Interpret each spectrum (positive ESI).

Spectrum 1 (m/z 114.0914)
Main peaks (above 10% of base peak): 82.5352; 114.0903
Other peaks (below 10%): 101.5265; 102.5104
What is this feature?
Composition C6H12NO+; not identified further. A better scan would help confirm this. Elutes at 0.9 min.

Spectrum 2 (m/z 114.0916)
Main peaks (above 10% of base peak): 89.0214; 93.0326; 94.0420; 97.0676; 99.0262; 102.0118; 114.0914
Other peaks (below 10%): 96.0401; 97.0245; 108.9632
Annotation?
Ion formula probably C6H12NO+. Elutes at 0.9 min.

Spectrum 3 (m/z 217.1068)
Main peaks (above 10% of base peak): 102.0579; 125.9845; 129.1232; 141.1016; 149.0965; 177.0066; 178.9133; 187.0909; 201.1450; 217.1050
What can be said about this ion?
Ion formula probably C10H17O5+. A better scan would help confirm this. Much of the strong signal is not assigned to this ion. Elutes at 0.9 min.

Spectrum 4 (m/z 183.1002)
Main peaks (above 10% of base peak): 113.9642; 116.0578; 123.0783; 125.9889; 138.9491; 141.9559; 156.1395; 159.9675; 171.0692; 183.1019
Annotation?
Composition C10H15O3+; not identified further. A better scan would help confirm this. Much of the strong signal is not assigned to this ion. Elutes at 1.0 min.

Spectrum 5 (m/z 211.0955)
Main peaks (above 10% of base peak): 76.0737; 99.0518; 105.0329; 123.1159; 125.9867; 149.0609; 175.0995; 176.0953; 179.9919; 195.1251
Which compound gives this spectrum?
Ion formula probably C11H15O4+. A better scan would help confirm this. Much of the strong signal is not assigned to this ion. Elutes at 1.0 min.

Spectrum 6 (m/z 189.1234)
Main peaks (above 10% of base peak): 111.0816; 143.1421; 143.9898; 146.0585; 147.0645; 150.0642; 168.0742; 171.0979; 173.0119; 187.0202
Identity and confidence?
Ion formula probably C8H17N2O3+. A better scan would help confirm this. Much of the strong signal is not assigned to this ion. Elutes at 1.0 min.

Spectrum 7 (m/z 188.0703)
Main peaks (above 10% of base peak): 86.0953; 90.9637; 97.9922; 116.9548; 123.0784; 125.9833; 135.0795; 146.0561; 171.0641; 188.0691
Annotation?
Composition C11H10NO2+; not identified further. A better scan would help confirm this. Much of the strong signal is not assigned to this ion. Elutes at 1.0 min.

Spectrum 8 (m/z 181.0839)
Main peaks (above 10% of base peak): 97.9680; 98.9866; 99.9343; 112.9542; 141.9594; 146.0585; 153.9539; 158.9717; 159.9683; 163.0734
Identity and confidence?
Ion formula probably C8H14NaO3+. Another ion of the same compound would help confirm this. Much of the strong signal is not assigned to this ion. Elutes at 1.0 min.

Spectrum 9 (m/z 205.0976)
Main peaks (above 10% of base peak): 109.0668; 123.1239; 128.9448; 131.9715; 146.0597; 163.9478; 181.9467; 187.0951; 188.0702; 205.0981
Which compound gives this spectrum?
Likely formula C11H12N2O2 ([M+H]+, ion C11H13N2O2+). Elutes at 1.1 min.

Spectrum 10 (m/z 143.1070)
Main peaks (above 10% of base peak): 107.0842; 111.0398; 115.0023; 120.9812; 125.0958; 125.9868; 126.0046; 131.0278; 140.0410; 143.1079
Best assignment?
Likely formula C8H14O2 ([M+H]+, ion C8H15O2+). Much of the strong signal is not assigned to this ion. Elutes at 1.2 min.

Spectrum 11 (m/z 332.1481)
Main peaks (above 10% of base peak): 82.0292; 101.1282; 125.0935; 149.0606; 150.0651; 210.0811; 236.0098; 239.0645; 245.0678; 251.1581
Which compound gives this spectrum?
Ion formula probably C18H22NO5+. A better scan would help confirm this. Much of the strong signal is not assigned to this ion. Elutes at 1.2 min.

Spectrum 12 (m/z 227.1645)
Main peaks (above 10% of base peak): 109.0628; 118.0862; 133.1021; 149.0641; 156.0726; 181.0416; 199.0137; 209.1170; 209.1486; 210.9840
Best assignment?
Ion formula probably C13H23O3+. A better scan would help confirm this. Much of the strong signal is not assigned to this ion. Elutes at 1.3 min.

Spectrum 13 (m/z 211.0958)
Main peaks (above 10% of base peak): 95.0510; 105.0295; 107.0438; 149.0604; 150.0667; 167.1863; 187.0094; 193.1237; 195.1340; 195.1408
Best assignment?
Ion formula probably C11H15O4+. Much of the strong signal is not assigned to this ion. Elutes at 1.5 min.

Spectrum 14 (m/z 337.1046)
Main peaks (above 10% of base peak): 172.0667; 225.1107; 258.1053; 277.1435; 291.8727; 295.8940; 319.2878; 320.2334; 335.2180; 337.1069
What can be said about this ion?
Ion formula probably C18H18NaO5+. Another ion of the same compound would help confirm this. Much of the strong signal is not assigned to this ion. Elutes at 1.5 min.

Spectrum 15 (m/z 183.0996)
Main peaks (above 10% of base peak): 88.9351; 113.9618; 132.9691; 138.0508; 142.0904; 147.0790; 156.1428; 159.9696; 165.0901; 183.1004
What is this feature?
Neutral losses: H2O to 165.0901, 2 H2O to 147.0790. Elutes at 1.5 min.

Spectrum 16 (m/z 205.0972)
Main peaks (above 10% of base peak): 146.0606 [C9H8NO+ loss of C2H5NO]; 188.0700 [C11H10NO2+ loss of NH3]; 205.0963 [C11H13N2O2+ (precursor)]
Other peaks (below 10%): 118.0711; 142.0613; 144.0789; 158.0682; 170.0620; 181.0015; 189.0722
Annotation?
Likely Tryptophan, NC(Cc1c[nH]c2ccccc12)C(=O)O (C11H12N2O2, [M+H]+). Class: Indoles and derivatives. A better scan would help confirm this. Estimated probability 0.87. Elutes at 1.6 min.
Structure candidates for C11H12N2O2 [M+H]+, most likely first: Tryptophan, NC(Cc1c[nH]c2ccccc12)C(=O)O (0.87); not listed (0.13)

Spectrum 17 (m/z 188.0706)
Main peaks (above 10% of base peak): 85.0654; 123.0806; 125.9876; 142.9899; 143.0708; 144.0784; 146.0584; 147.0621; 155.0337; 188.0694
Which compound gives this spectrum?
Composition C11H10NO2+; not identified further. A better scan would help confirm this. Much of the strong signal is not assigned to this ion. Elutes at 1.6 min.

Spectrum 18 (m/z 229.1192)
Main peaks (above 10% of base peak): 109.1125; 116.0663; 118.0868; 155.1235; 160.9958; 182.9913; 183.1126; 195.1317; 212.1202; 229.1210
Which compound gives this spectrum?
Neutral losses: H2S to 195.1317, CH2O2 to 183.1126. Fragments with one fitting formula: 118.0868 C5H12NO2+. Elutes at 1.7 min.

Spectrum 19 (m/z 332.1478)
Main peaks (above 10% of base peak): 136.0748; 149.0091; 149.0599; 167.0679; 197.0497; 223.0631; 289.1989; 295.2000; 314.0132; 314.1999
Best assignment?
Composition C18H22NO5+; not identified further. A better scan would help confirm this. Much of the strong signal is not assigned to this ion. Elutes at 1.9 min.

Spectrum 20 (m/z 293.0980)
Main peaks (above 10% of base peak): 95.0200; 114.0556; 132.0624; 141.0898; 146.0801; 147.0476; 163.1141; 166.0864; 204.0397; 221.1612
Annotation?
Fragments with one fitting formula: 146.0801 C6H12NO3+, 114.0556 C5H8NO2+. Elutes at 1.9 min.

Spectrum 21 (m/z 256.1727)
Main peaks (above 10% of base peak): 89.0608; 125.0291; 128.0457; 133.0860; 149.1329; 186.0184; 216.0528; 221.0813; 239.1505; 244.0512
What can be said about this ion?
Fragments with one fitting formula: 149.1329 C11H17+. Elutes at 1.9 min.

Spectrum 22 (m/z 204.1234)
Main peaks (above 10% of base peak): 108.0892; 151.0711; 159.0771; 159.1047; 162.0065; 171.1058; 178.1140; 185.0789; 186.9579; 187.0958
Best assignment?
Ion formula probably C9H18NO4+. Much of the strong signal is not assigned to this ion. Elutes at 2.0 min.

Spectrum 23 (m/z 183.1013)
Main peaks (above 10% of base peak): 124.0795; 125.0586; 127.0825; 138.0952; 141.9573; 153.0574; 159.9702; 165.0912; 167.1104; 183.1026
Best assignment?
Likely formula C10H14O3 ([M+H]+, ion C10H15O3+). Much of the strong signal is not assigned to this ion. Elutes at 2.1 min.

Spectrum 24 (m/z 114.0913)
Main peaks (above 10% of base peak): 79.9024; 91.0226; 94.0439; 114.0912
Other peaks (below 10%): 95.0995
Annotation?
Composition C6H12NO+; not identified further. Elutes at 2.1 min.

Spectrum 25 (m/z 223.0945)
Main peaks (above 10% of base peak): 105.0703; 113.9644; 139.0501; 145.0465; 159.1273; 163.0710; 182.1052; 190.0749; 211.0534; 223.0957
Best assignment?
Ion formula probably C10H16NaO4+. A better scan would help confirm this. Much of the strong signal is not assigned to this ion. Elutes at 2.1 min.

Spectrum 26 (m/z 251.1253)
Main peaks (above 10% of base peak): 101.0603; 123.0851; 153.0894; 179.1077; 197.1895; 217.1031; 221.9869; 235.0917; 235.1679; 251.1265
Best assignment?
Composition C12H20NaO4+; not identified further. Another ion of the same compound would help confirm this. Much of the strong signal is not assigned to this ion. Elutes at 2.2 min.

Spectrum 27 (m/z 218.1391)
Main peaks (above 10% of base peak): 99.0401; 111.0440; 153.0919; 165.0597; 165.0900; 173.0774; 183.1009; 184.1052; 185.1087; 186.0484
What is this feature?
Composition C10H20NO4+; not identified further. Elutes at 2.2 min.

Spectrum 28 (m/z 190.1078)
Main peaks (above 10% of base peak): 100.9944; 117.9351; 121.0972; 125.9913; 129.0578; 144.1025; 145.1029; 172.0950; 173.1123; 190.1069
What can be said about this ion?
Ion formula probably C8H16NO4+. Elutes at 2.2 min.

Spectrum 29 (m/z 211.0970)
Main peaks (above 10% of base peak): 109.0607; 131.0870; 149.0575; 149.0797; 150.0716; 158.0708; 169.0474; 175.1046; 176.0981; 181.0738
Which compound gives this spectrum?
Ion formula probably C11H15O4+. A better scan would help confirm this. Much of the strong signal is not assigned to this ion. Elutes at 2.2 min.

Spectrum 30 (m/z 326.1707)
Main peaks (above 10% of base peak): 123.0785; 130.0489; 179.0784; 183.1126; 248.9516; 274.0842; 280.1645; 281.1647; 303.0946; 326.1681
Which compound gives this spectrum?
Ion formula probably C15H24N3O5+. A better scan would help confirm this. Elutes at 2.2 min.

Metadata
Study organism: Homo sapiens
Instrument: maXis
Study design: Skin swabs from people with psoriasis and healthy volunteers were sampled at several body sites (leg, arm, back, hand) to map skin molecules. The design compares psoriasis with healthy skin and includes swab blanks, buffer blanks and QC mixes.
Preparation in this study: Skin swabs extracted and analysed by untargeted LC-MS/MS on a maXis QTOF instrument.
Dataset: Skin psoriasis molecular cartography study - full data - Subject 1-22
Tags: Skin, Psoriasis
